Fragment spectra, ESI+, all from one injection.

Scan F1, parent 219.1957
89.0598:999 82.9451:873 101.0962:226[C6H13O+ (C6H14O2 lost)] 90.9767:204 83.0857:132[C6H11+ (C6H16O3 lost)] 107.0705:131[C4H11O3+ (C8H16 lost)] 145.1223:74[C8H17O2+ (C4H10O lost)] 80.9481:57 163.1330:57[C8H19O3+ (C4H8 lost)] 198.1600:23 155.1060:21 86.9429:21
What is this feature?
Tentatively 1-[2-(2-butoxyethoxy)ethoxy]butane, CCCCOCCOCCOCCCC (C12H26O3, [M+H]+). Class: Organooxygen compounds. Estimated probability 0.66. Elutes at 9.8 min.
Possible structures for C12H26O3 [M+H]+ (probability): 0.66 1-[2-(2-butoxyethoxy)ethoxy]butane, CCCCOCCOCCOCCCC; 0.34 none of these

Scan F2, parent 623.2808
312.1444:999[C15H22NO6+] 198.0762:265[C9H12NO4+] 294.1338:238[C15H20NO5+] 266.1389:235[C14H20NO4+] 248.1284:233[C14H18NO3+] 152.0707:150[C8H10NO2+] 276.1232:90[C15H18NO4+] 202.1227:88[C13H16NO+] 203.1067:88[C13H15O2+] 230.1178:80[C14H16NO2+] 214.1228:37 220.1334:37 221.1175:36 106.0652:30 187.1119:25 175.1119:23
Best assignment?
Ion C30H43N2O12+, likely [2M+H]+ of C15H21NO6; structure open. Another ion of the same compound would help confirm this. Estimated probability 0.74. Elutes at 3.1 min.

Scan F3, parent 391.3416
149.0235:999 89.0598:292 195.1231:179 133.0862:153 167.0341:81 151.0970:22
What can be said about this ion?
The ion is C22H47O5+. Elutes at 11.1 min.

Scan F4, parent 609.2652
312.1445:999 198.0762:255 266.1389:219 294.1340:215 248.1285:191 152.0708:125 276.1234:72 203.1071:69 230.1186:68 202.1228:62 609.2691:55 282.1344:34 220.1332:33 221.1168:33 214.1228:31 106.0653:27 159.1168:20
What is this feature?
By mass alone: 152.0708 C8H10NO2+. Ranked ion formulas (unconfirmed): C29H41N2O12+, score 0.21. Elutes at 3.2 min.

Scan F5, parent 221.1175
80.9481:999 165.0547:922[C9H9O3+ (C4H8 lost)] 221.1170:773[precursor] 179.1068:683[C11H15O2+ (C2H2O lost)] 161.0965:656[C11H13O+ (C2H4O2 lost)] 203.1063:148[C13H15O2+ (H2O lost)] 137.0602:129[C8H9O2+ (C5H8O lost)] 184.8889:123 175.1115:99[C12H15O+ (CH2O2 lost)] 90.9766:77
What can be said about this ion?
Ion C13H17O3+, likely [M+H]+ of C13H16O3; structure open. Estimated probability 0.76. Elutes at 10.3 min.

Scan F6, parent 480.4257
239.1492:999[C10H23O6+] 89.0596:409 133.0864:329 480.4264:87[precursor] 362.9723:65 151.0969:62[C6H15O4+] 177.1116:62 149.0239:61 403.8686:61 209.9410:55 142.1525:54 164.1456:48
Annotation?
Tentatively 2-[2-[2-[2-(2-hexadecoxyethoxy)ethoxy]ethoxy]ethoxy]ethanol, CCCCCCCCCCCCCCCCOCCOCCOCCOCCOCCO or a related isomer (C26H54O6, [M+NH4]+). Class: Organooxygen compounds. Estimated probability 0.55. Elutes at 11.1 min.
Possible structures for C26H54O6 [M+NH4]+ (probability): 0.55 2-[2-[2-[2-(2-hexadecoxyethoxy)ethoxy]ethoxy]ethoxy]ethanol, CCCCCCCCCCCCCCCCOCCOCCOCCOCCOCCO; 0.04 CCCCCCCCCCCCCCC(C)OCCOCCOCCOCCOCCO (in silico); 0.41 none of these

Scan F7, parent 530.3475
133.1013:999[C10H13+] 149.0963:215[C10H13O+] 171.1018:175[C9H15O3+] 189.1124:136[C9H17O4+] 91.0544:99[C7H7+] 153.0913:86[C9H13O2+] 111.0805:67[C7H11O+] 85.0651:65[C5H9O+] 127.0757:43[C7H11O2+] 109.0647:32 81.0703:32 147.0806:30 485.2890:25 85.0287:25 79.0545:22 337.2021:21
Which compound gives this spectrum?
Ion C31H48NO6+, likely [M+NH4]+ of C31H44O6; structure open. Class: Benzene and substituted derivatives. Estimated probability 0.89. Elutes at 10.7 min.

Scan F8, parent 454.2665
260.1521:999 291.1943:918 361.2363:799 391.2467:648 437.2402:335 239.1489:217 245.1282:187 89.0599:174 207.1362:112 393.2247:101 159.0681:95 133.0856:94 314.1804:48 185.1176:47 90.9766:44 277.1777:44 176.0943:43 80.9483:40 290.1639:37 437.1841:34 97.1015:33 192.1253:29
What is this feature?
Losses from the precursor: NH3 to 437.2402. By mass alone: 133.0856 C6H13O3+, 89.0599 C4H9O2+. Possible markers: 89.0599 (polyethylene glycol unit). Elutes at 9.7 min.

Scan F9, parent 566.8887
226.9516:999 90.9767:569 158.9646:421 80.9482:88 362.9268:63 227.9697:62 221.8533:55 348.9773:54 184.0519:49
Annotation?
Likely inorganic or metal-containing ion. Estimated probability 0.80. Elutes at 13.0 min.

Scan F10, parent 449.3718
449.3714:999[precursor] 391.3658:456[C23H48N2NaO+ (C2H2O2 lost)] 346.3080:376[C21H41NNaO+ (C4H9NO2 lost)] 126.0526:364[C4H9NNaO2+] 324.3258:160[C21H42NO+ (C4H8NNaO2 lost)] 314.2444:52 80.9477:26 314.2030:25 157.9146:22
What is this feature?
Tentatively carboxymethyl-dimethyl-[3-(octadecanoylamino)propyl]azanium, CCCCCCCCCCCCCCCCCC(=O)NCCC[N+](C)(C)CC(=O)[O-] or a related isomer (C25H50N2O3, [M+Na]+). Estimated probability 0.58. Elutes at 10.4 min.
Possible structures for C25H50N2O3 [M+Na]+ (probability): 0.58 carboxymethyl-dimethyl-[3-(octadecanoylamino)propyl]azanium, CCCCCCCCCCCCCCCCCC(=O)NCCC[N+](C)(C)CC(=O)[O-]; 0.42 none of these

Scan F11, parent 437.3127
392.2547:999[C21H34N3O4+ (C2H7N lost)] 308.1972:716[C16H26N3O3+ (C7H15NO lost)] 374.2444:667[C21H32N3O3+ (C2H9NO lost)] 207.1131:169[C11H15N2O2+] 224.1392:103[C11H18N3O2+] 290.1868:33 184.8887:27 90.9769:23 80.9480:21 437.3110:20[precursor]
Annotation?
Best ion formula, uncertain: C23H41N4O4+. Estimated probability 0.54. Elutes at 9.9 min.

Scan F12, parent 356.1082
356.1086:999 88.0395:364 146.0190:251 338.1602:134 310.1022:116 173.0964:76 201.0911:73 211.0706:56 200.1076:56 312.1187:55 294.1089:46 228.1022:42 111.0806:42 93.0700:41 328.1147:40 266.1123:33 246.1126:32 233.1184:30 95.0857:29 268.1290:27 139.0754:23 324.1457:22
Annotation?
Losses from the precursor: CO2 to 312.1187, CH2O2 to 310.1022. By mass alone: 111.0806 C7H11O+, 95.0857 C7H11+, 93.0700 C7H9+, 88.0395 C3H6NO2+. Elutes at 3.2 min.

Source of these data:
Acquired on: Q Exactive
Material: dainic acid A
Run type: standard
Method: Q Exactive
Title: 220420 EcoHABMBARI0421 EnvMetabOrbi
